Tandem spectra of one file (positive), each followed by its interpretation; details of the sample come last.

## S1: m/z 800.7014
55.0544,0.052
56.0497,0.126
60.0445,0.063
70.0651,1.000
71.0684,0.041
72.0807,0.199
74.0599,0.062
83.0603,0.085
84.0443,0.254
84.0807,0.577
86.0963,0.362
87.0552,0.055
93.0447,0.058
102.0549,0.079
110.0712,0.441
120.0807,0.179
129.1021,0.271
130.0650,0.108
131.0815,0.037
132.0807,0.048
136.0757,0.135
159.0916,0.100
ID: Fragments with one fitting formula: 159.0916 C10H11N2+, 136.0757 C8H10NO+, 130.0650 C9H8N+, 110.0712 C5H8N3+, 102.0549 C4H8NO2+, 93.0447 C5H5N2+, 87.0552 C3H7N2O+, 86.0963 C5H12N+, 84.0807 C5H10N+, 84.0443 C4H6NO+, 83.0603 C4H7N2+, 74.0599 C3H8NO+, 72.0807 C4H10N+, 70.0651 C4H8N+, 60.0445 C2H6NO+, 56.0497 C3H6N+, 55.0544 C4H7+. Commonly read as 110.0712 (histidine immonium), 86.0963 (leucine or isoleucine immonium), 84.0807 (lysine or pipecolate immonium), though other structures fit. Elutes at 4.9 min.

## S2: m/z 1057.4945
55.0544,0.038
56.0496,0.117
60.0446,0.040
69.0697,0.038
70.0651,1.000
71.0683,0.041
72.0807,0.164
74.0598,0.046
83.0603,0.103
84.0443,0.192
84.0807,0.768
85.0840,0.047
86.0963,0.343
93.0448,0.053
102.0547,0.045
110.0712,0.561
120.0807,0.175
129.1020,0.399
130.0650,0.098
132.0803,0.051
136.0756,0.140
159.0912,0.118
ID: Fragments with one fitting formula: 159.0912 C10H11N2+, 136.0756 C8H10NO+, 132.0803 C9H10N+, 130.0650 C9H8N+, 110.0712 C5H8N3+, 93.0448 C5H5N2+, 86.0963 C5H12N+, 84.0807 C5H10N+, 84.0443 C4H6NO+, 83.0603 C4H7N2+, 72.0807 C4H10N+, 70.0651 C4H8N+, 56.0496 C3H6N+. Commonly read as 110.0712 (histidine immonium), 86.0963 (leucine or isoleucine immonium), 84.0807 (lysine or pipecolate immonium), though other structures fit. Elutes at 4.8 min.

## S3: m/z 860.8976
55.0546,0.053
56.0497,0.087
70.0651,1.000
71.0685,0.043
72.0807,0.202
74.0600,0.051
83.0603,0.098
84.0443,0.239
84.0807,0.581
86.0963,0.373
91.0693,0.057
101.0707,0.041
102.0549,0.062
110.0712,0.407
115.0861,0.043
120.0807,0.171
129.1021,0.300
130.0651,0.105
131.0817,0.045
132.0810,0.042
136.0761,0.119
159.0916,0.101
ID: Fragments with one fitting formula: 159.0916 C10H11N2+, 136.0761 C8H10NO+, 130.0651 C9H8N+, 110.0712 C5H8N3+, 102.0549 C4H8NO2+, 86.0963 C5H12N+, 84.0807 C5H10N+, 84.0443 C4H6NO+, 83.0603 C4H7N2+, 74.0600 C3H8NO+, 72.0807 C4H10N+, 70.0651 C4H8N+, 56.0497 C3H6N+, 55.0546 C4H7+. Commonly read as 110.0712 (histidine immonium), 86.0963 (leucine or isoleucine immonium), 84.0807 (lysine or pipecolate immonium), though other structures fit. Elutes at 4.9 min.

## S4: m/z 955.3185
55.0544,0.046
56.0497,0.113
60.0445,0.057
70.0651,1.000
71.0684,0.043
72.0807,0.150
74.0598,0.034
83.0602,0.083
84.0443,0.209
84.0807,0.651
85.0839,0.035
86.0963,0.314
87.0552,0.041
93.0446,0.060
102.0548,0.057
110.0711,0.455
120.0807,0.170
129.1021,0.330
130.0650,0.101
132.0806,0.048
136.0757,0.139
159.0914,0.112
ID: Fragments with one fitting formula: 159.0914 C10H11N2+, 136.0757 C8H10NO+, 130.0650 C9H8N+, 110.0711 C5H8N3+, 102.0548 C4H8NO2+, 93.0446 C5H5N2+, 86.0963 C5H12N+, 84.0807 C5H10N+, 84.0443 C4H6NO+, 83.0602 C4H7N2+, 72.0807 C4H10N+, 70.0651 C4H8N+, 60.0445 C2H6NO+, 56.0497 C3H6N+. Commonly read as 110.0711 (histidine immonium), 86.0963 (leucine or isoleucine immonium), 84.0807 (lysine or pipecolate immonium), though other structures fit. Elutes at 4.8 min.

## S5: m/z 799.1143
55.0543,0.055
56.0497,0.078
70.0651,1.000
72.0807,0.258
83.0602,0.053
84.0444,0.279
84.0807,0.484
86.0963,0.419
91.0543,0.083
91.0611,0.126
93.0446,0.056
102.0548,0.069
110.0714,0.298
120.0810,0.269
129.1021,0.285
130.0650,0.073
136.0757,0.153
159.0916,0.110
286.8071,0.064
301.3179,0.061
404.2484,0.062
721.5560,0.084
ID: Fragments with one fitting formula: 159.0916 C10H11N2+, 136.0757 C8H10NO+, 130.0650 C9H8N+, 110.0714 C5H8N3+, 102.0548 C4H8NO2+, 93.0446 C5H5N2+, 91.0543 C7H7+, 86.0963 C5H12N+, 84.0807 C5H10N+, 84.0444 C4H6NO+, 83.0602 C4H7N2+, 72.0807 C4H10N+, 70.0651 C4H8N+, 56.0497 C3H6N+, 55.0543 C4H7+. Commonly read as 136.0757 (tyrosine immonium), 110.0714 (histidine immonium), 86.0963 (leucine or isoleucine immonium), though other structures fit. Elutes at 4.8 min.

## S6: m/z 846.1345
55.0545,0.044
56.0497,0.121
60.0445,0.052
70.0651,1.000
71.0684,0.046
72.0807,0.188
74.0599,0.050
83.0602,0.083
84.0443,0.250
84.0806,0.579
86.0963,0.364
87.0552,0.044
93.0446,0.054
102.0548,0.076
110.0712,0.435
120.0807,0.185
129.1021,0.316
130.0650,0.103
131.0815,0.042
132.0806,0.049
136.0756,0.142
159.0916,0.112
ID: Fragments with one fitting formula: 159.0916 C10H11N2+, 136.0756 C8H10NO+, 130.0650 C9H8N+, 110.0712 C5H8N3+, 102.0548 C4H8NO2+, 93.0446 C5H5N2+, 86.0963 C5H12N+, 84.0806 C5H10N+, 84.0443 C4H6NO+, 83.0602 C4H7N2+, 74.0599 C3H8NO+, 72.0807 C4H10N+, 70.0651 C4H8N+, 60.0445 C2H6NO+, 56.0497 C3H6N+. Commonly read as 110.0712 (histidine immonium), 86.0963 (leucine or isoleucine immonium), 84.0806 (lysine or pipecolate immonium), though other structures fit. Elutes at 4.8 min.

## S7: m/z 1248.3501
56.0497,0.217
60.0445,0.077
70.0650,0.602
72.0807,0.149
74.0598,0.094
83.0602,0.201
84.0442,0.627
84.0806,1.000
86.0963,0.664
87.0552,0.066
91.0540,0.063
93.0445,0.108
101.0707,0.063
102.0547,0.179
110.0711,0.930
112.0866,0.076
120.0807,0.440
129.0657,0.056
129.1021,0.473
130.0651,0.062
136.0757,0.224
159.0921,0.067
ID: Fragments with one fitting formula: 159.0921 C10H11N2+, 136.0757 C8H10NO+, 130.0651 C9H8N+, 129.0657 C5H9N2O2+, 112.0866 C5H10N3+, 110.0711 C5H8N3+, 102.0547 C4H8NO2+, 101.0707 C4H9N2O+, 93.0445 C5H5N2+, 91.0540 C7H7+, 87.0552 C3H7N2O+, 86.0963 C5H12N+, 84.0806 C5H10N+, 84.0442 C4H6NO+, 83.0602 C4H7N2+, 74.0598 C3H8NO+, 72.0807 C4H10N+, 70.0650 C4H8N+, 60.0445 C2H6NO+, 56.0497 C3H6N+. Commonly read as 136.0757 (tyrosine immonium), 110.0711 (histidine immonium), 86.0963 (leucine or isoleucine immonium), though other structures fit. Elutes at 4.8 min.

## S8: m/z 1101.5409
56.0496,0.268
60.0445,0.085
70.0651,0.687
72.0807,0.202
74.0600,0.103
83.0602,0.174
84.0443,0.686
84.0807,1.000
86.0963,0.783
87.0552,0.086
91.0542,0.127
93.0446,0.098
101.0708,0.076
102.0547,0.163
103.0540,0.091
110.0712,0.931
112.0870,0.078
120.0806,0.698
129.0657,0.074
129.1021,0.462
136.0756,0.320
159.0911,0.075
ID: Fragments with one fitting formula: 159.0911 C10H11N2+, 136.0756 C8H10NO+, 129.0657 C5H9N2O2+, 112.0870 C5H10N3+, 110.0712 C5H8N3+, 103.0540 C8H7+, 102.0547 C4H8NO2+, 101.0708 C4H9N2O+, 93.0446 C5H5N2+, 91.0542 C7H7+, 87.0552 C3H7N2O+, 86.0963 C5H12N+, 84.0807 C5H10N+, 84.0443 C4H6NO+, 83.0602 C4H7N2+, 74.0600 C3H8NO+, 72.0807 C4H10N+, 70.0651 C4H8N+, 60.0445 C2H6NO+, 56.0496 C3H6N+. Commonly read as 136.0756 (tyrosine immonium), 110.0712 (histidine immonium), 86.0963 (leucine or isoleucine immonium), though other structures fit. Elutes at 4.8 min.

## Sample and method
Species: Mus musculus
Mass spectrometer: Q Exactive
Sample metadata: material: liver; genotype: wild type; extract: 70% methanol
Dataset: BAAT knockout mouse metabolome
